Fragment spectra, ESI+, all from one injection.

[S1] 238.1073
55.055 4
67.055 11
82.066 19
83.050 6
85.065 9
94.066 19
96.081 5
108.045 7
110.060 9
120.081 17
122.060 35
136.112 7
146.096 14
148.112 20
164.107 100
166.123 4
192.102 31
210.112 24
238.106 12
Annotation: Small ions: 164.107 C10H14NO+, 146.096 C10H12N+, 136.112 C9H14N+, 122.060 C7H8NO+, 120.081 C8H10N+, 110.060 C6H8NO+, 108.045 C6H6NO+, 96.081 C6H10N+, 94.066 C6H8N+, 85.065 C5H9O+, 83.050 C5H7O+, 82.066 C5H8N+. It comes off at 1.9 min.

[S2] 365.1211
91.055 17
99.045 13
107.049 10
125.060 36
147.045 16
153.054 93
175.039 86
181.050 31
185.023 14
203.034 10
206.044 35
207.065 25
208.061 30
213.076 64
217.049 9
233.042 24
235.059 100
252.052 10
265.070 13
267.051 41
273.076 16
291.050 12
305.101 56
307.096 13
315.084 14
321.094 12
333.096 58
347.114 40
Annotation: Probably not a sample metabolite as such: calcium adduct ion, CaC10H26N2O8Na+. It comes off at 2.7 min.

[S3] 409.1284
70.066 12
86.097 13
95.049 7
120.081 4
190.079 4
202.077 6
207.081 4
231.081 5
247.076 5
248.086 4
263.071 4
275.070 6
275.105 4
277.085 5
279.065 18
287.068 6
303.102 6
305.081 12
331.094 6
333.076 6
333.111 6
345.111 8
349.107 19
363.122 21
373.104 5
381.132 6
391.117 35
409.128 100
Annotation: Small ions: 120.081 C8H10N+, 95.049 C6H7O+, 70.066 C4H8N+. It comes off at 2.2 min.

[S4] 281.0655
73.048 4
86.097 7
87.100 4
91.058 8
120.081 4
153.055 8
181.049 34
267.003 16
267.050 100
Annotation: Small ions: 153.055 C8H9O3+. It comes off at 2.1 min.

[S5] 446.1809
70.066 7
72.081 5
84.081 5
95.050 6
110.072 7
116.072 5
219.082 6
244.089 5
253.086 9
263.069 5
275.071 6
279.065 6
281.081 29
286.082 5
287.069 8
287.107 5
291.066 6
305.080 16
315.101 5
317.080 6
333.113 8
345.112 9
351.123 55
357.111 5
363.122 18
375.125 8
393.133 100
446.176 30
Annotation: Small ions: 110.072 C5H8N3+, 95.050 C6H7O+. It comes off at 2.3 min.

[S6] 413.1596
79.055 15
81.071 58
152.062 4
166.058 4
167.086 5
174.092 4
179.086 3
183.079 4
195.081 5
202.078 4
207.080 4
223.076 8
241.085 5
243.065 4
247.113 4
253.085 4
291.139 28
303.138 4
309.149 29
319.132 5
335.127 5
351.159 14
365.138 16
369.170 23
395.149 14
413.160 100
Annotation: No annotation. It comes off at 3.1 min.

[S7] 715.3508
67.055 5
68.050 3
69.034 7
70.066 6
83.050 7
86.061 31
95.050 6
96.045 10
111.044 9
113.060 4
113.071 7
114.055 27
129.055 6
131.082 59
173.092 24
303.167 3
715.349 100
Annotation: Small ions: 173.092 C7H13N2O3+, 131.082 C5H11N2O2+, 129.055 C6H9O3+, 114.055 C5H8NO2+, 113.071 C5H9N2O+, 113.060 C6H9O2+, 111.044 C6H7O2+, 96.045 C5H6NO+, 95.050 C6H7O+, 86.061 C4H8NO+. It comes off at 2.0 min.

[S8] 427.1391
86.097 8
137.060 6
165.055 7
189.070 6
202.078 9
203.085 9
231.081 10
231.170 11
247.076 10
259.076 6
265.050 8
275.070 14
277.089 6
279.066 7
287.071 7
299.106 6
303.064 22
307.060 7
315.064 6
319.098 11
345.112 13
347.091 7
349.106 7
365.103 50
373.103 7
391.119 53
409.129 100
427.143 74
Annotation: Small ions: 137.060 C8H9O2+, 86.097 C5H12N+. It comes off at 2.5 min.

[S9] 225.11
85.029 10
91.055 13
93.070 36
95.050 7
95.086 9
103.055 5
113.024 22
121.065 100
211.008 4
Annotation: Small ions: 95.086 C7H11+, 85.029 C4H5O2+. It comes off at 2.8 min.

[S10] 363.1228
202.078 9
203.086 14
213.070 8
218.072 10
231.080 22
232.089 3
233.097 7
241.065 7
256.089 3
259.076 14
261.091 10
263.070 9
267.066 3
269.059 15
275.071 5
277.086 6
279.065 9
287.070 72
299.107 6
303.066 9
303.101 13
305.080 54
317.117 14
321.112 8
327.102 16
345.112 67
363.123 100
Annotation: No confident match or formula. It comes off at 2.4 min.

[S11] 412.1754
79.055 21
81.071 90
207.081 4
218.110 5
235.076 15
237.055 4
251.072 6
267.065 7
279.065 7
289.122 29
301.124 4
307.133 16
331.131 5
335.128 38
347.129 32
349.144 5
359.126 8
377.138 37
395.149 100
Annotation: Unassigned. It comes off at 3.4 min.

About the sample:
Species: Epicoccum nigrum
Mass spectrometer: Q Exactive Plus
Preparation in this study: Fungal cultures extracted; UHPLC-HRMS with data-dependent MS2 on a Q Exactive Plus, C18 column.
Method: UHPLC-HRMS ddMS2 C18 Q Exactive Plus
Data set: environmental fungi dataset 01
Tags: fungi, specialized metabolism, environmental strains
